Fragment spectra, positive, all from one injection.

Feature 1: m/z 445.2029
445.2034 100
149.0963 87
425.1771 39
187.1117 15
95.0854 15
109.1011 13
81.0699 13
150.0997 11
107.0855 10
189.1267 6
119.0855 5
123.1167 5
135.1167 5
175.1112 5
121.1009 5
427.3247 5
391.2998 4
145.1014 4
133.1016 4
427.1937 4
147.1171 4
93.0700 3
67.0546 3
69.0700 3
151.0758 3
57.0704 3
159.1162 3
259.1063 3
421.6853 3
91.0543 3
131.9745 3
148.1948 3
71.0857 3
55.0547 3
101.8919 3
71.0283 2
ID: Ranked ion formulas (unconfirmed): C16H33N2O12+ (score 0.50, explains 93%); C25H33O5S+ (score 0.11, explains 88%); C19H34NaO10+ (score 0.09, explains 88%). The first would be C16H32N2O12 as [M+H]+. If C16H33N2O12+: assigned ions: 427.1937 C16H31N2O11+, 189.1267 C13H17O+, 187.1117 C13H15O+, 175.1112 C12H15O+, 149.0963 C10H13O+, 147.1171 C11H15+, 145.1014 C11H13+, 135.1167 C10H15+, 133.1016 C10H13+, 123.1167 C9H15+, 121.1009 C9H13+, 119.0855 C9H11+, 109.1011 C8H13+, 107.0855 C8H11+, 95.0854 C7H11+, 81.0699 C6H9+. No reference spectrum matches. It comes off at 345 s.

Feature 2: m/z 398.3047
357.2791 100 C24H37O2+ (C2H3N lost)
339.2686 31 C24H35O+ (C2H5NO lost)
215.1796 16 C16H23+
195.1381 16 C12H19O2+
321.2576 15 C24H33+ (C2H7NO2 lost)
135.1168 13 C10H15+
229.1951 13 C17H25+
95.0856 12 C7H11+
81.0700 12 C6H9+
358.2821 12
243.2107 11 C18H27+
149.1325 11 C11H17+
189.1637 11 C14H21+
107.0855 11 C8H11+
175.1482 10 C13H19+
121.1012 10 C9H13+
109.1012 9 C8H13+
147.1168 8 C11H15+
203.1795 8 C15H23+
161.1326 8 C12H17+
181.1223 7 C11H17O2+
201.1638 7 C15H21+
133.1012 7 C10H13+
119.0856 7 C9H11+
93.0699 6 C7H9+
247.1691 5 C16H23O2+
167.1068 5 C10H15O2+
163.1483 5 C12H19+
221.1538 5 C14H21O2+
187.1479 4 C14H19+
105.0699 4 C8H9+
159.1170 4 C12H15+
275.2007 4 C18H27O2+
145.1013 4
301.2159 4
177.1275 4
ID: Tentative composition C26H40NO2+. Confidence 0.65. It comes off at 342 s.
Structure candidates for C26H43NO4 [M+H-2H2O]+, most likely first: CC(=O)NC1CC2CC(O)CCC2(C)C2CCC3(C)C(C(C)CCC(=O)O)CCC3C12 10% | CC(=O)NC1CCC2(C)C(C1)CC(O)C1C2CCC2(C)C(C(C)CCC(=O)O)CCC12 (in silico) 7% | none of these 83%

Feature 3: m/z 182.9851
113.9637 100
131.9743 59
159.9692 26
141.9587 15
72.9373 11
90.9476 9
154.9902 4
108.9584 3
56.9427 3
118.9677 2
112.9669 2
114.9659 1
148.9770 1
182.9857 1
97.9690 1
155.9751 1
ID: Reads as inorganic or metal-containing ion. Confidence 0.80. It comes off at 349 s.

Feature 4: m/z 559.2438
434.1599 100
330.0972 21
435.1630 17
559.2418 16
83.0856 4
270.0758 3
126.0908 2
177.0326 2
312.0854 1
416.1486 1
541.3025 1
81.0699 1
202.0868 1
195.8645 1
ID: Ranked ion formulas (unconfirmed): C27H40N2NaO7S+ (score 0.25, explains 93%). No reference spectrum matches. It comes off at 338 s.

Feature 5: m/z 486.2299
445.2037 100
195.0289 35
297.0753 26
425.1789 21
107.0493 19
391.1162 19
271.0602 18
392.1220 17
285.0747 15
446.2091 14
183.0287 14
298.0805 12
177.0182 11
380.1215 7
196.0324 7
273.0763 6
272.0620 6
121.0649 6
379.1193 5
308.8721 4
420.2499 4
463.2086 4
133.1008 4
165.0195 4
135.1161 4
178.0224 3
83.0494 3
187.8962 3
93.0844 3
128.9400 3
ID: Small ions: 121.0649 C8H9O+, 107.0493 C7H7O+. Formula: undetermined. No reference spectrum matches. It comes off at 346 s.

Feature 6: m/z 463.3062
149.0961 100 C10H13O+
75.0265 37
109.1011 28 C8H13+
189.1276 23 C13H17O+
95.0854 19 C7H11+
93.0699 16 C7H9+
463.3054 15 C27H43O6+ precursor
107.0856 14 C8H11+
69.0702 13 C5H9+
81.0699 12 C6H9+
149.1324 8 C11H17+
92.0526 8
325.2520 7 C23H33O+
411.2896 7
215.1799 7 C16H23+
145.1012 7 C11H13+
159.1165 7 C12H15+
135.1164 7 C10H15+
309.2561 7 C23H33+
119.0852 7 C9H11+
147.1163 6 C11H15+
135.0800 6 C9H11O+
427.2772 6
229.1596 6 C16H21O+
337.1978 5
105.0696 5 C8H9+
409.3131 5
123.1167 5 C9H15+
399.2867 5
99.0802 5 C6H11O+
83.0858 5 C6H11+
444.3333 5
175.1475 4 C13H19+
121.1009 4 C9H13+
175.1117 4
104.9363 4
ID: Tentative composition C27H43O6+. Confidence 0.53. It comes off at 337 s.

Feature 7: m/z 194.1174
194.1175 100 C11H16NO2+ precursor
135.0440 52 C8H7O2+ (C3H9N lost)
58.0656 15 C3H8N+
111.9683 3
136.0479 1
107.0491 1
89.0596 1
129.9789 1
149.0596 1
155.9751 1
59.0734 1
167.0705 1
152.9741 1
109.9589 1
85.9863 1
99.9805 1
144.1493 1
ID: [M]+ of C11H16NO2; best candidate, uncertain: (4-carboxyphenyl)methyl-trimethylazanium, C[N+](C)(C)Cc1ccc(C(=O)O)cc1. Confidence 0.58. It comes off at 350 s.
Structure candidates for C11H16NO2 [M]+, most likely first: (4-carboxyphenyl)methyl-trimethylazanium, C[N+](C)(C)Cc1ccc(C(=O)O)cc1 58% | (3-carboxyphenyl)methyl-trimethylazanium, C[N+](C)(C)Cc1cccc(C(=O)O)c1 6% | none of these 36%

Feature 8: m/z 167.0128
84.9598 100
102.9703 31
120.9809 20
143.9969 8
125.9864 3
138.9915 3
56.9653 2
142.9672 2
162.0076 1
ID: Reads as inorganic or metal-containing ion. Confidence 0.80. It comes off at 345 s.

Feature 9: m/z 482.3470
149.0961 100 C10H13O+
175.1118 30 C12H15O+
429.3002 30 C27H41O4+ (2 H2O + NH3 lost)
135.0805 30 C9H11O+
93.0697 27 C7H9+
189.1272 16 C13H17O+
95.0853 16 C7H11+
81.0701 15 C6H9+
83.0855 15 C6H11+
109.1014 14 C8H13+
107.0855 14 C8H11+
150.0997 14
401.3068 12 C26H41O3+ (CH7NO3 lost)
97.1012 12 C7H13+
411.3297 11
411.2819 10
447.3081 10
365.2855 9 C26H37O+
445.3018 9
161.0965 9 C11H13O+
69.0700 8 C5H9+
121.1012 8 C9H13+
135.1168 8 C10H15+
145.1007 8 C11H13+
82.9967 8 H3O5+
67.0546 7 C5H7+
149.1321 7 C11H17+
105.0698 6 C8H9+
58.0076 6
ID: Tentative composition C27H48NO6+. Confidence 0.76. It comes off at 339 s.

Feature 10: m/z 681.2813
556.1992 100 C32H30NO8+
450.1540 63 C25H24NO7+
342.0974 61 C18H16NO6+
330.0958 43 C17H16NO6+
587.2410 40
462.1550 37 C26H24NO7+
681.2791 31 C39H41N2O9+ precursor
575.2385 24 C32H35N2O8+
282.0781 8
436.1361 8
324.0858 7 C18H14NO5+
557.5121 6
74.0144 6
133.0859 6
231.1914 6
219.8652 6
71.0499 5 C4H7O+
59.0193 5
ID: Tentative composition C39H41N2O9+. Confidence 0.66. It comes off at 348 s.

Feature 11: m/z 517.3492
517.3502 100 C29H50NaO6+ precursor
499.3410 14 C29H48NaO5+ (H2O lost)
339.2516 7
495.2637 5
89.0595 4
81.0697 4 C6H9+
449.2600 4
431.2419 3 C23H36NaO6+ (C6H14 lost)
502.3677 3
352.6646 3
107.0858 3 C8H11+
421.6846 3
282.0555 3
63.0644 2
ID: Tentative composition C29H50NaO6+. Confidence 0.74. It comes off at 351 s.

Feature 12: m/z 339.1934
321.1823 100 C20H26NaO2+ (H2O lost)
339.1942 17 C20H28NaO3+ precursor
321.2585 14
322.1872 12
159.1177 2
135.1173 2
69.0703 2
107.0853 2
229.1966 2
302.7841 1
69.8964 1
ID: Likely formula C20H28O3 ([M+Na]+, ion C20H28NaO3+). Confidence 0.89. It comes off at 347 s.
Structure candidates for C20H28O3 [M+Na]+, most likely first: CC(C)(O)c1ccc2c(c1)CCC1C(C)(C(=O)O)CCCC21C 45% | CC(C)c1ccc2c(c1)C(O)CC1C(C)(C(=O)O)CCCC21C 10% | none of these 45%

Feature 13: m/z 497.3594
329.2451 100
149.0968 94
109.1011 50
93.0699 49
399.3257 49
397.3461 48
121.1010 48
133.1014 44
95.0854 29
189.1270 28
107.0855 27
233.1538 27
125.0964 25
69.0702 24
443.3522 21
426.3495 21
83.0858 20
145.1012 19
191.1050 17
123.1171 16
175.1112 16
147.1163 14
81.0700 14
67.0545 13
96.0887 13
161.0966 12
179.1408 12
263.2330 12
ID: Small ions: 149.0968 C10H13O+, 147.1163 C11H15+, 145.1012 C11H13+, 133.1014 C10H13+, 125.0964 C8H13O+, 123.1171 C9H15+, 121.1010 C9H13+, 109.1011 C8H13+, 107.0855 C8H11+, 95.0854 C7H11+, 93.0699 C7H9+, 83.0858 C6H11+, 81.0700 C6H9+, 69.0702 C5H9+, 67.0545 C5H7+. Ranked ion formulas (unconfirmed): C30H50NaO4+ (score 0.25, explains 100%). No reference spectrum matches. It comes off at 350 s.

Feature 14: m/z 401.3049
383.2940 100 C26H39O2+ (H2O lost)
159.1167 49 C12H15+
161.1326 43 C12H17+
145.1013 40 C11H13+
95.0853 38 C7H11+
241.1949 36 C18H25+
81.0701 36 C6H9+
383.3326 35
109.1012 34 C8H13+
173.1322 33 C13H17+
337.2534 29 C24H33O+ (C2H8O2 lost)
121.1010 28 C9H13+
119.0855 26 C9H11+
201.1633 26 C15H21+
135.1171 26 C10H15+
147.1168 25 C11H15+
133.1012 23 C10H13+
187.1479 21 C14H19+
107.0855 21 C8H11+
149.1326 21 C11H17+
105.0697 20 C8H9+
93.0698 20 C7H9+
69.0703 18 C5H9+
235.1696 17 C15H23O2+
213.1632 17 C16H21+
185.1326 17 C14H17+
175.1483 17 C13H19+
123.1170 16 C9H15+
199.1485 14 C15H19+
383.2559 13
243.1734 9 C17H23O+
401.3016 9 C26H41O3+ precursor
83.0856 9 C6H11+
171.1169 9 C13H15+
131.0851 9 C10H11+
283.2401 8
ID: [M+H-2H2O]+ of C26H44O5; best candidate, uncertain: CCOC(=O)CCC(C)C1CCC2C3C(O)C(O)C4CC(O)CCC4(C)C3CCC12C. Likely class: Steroids and steroid derivatives. Confidence 0.54. It comes off at 339 s.
Structure candidates, most likely first: CCOC(=O)CCC(C)C1CCC2C3C(O)C(O)C4CC(O)CCC4(C)C3CCC12C as [M+H-2H2O]+ 54% | CCOC(=O)CCC(C)C1CCC2C3C=CC4=CC(O)CCC4(C)C3CCC12C as [M+H]+ 4% | none of these 42%

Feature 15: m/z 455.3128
455.3124 100 C27H44NaO4+ precursor
121.1009 11 C9H13+
109.1011 10 C8H13+
149.0952 8 C10H13O+
107.0853 8 C8H11+
283.2257 7
95.0855 7 C7H11+
437.3447 7
81.0698 6 C6H9+
133.1011 5 C10H13+
93.0697 4 C7H9+
149.1323 4 C11H17+
147.1167 4 C11H15+
123.1163 3 C9H15+
187.1481 3 C14H19+
159.1164 3 C12H15+
414.1713 3
201.1646 3 C15H21+
203.1794 3 C15H23+
413.2635 3
157.1004 3 C12H13+
69.0699 3 C5H9+
119.0854 3 C9H11+
105.0696 3 C8H9+
145.1017 2 C11H13+
253.1952 2 C19H25+
414.2709 2
83.0857 2 C6H11+
163.1111 2 C11H15O+
173.9546 2
168.1104 2
121.0654 2 C8H9O+
ID: Tentative composition C27H44NaO4+. Confidence 0.84. It comes off at 337 s.
Structure candidates for C27H44O4 [M+Na]+, most likely first: Calcitetrol, C=C1C(=CC=C2CCCC3(C)C2CCC3C(C)CCC(O)C(C)(C)O)CC(O)CC1O 10% | none of these 90%

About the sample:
Sample origin: Rattus norvegicus
MS platform: maXis
Study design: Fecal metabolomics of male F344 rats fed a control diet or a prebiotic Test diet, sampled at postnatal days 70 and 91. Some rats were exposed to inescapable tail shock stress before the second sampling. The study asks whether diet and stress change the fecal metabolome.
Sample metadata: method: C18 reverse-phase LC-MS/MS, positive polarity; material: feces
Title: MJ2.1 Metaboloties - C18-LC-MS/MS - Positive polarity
Tags: MJ2.1 metabolites
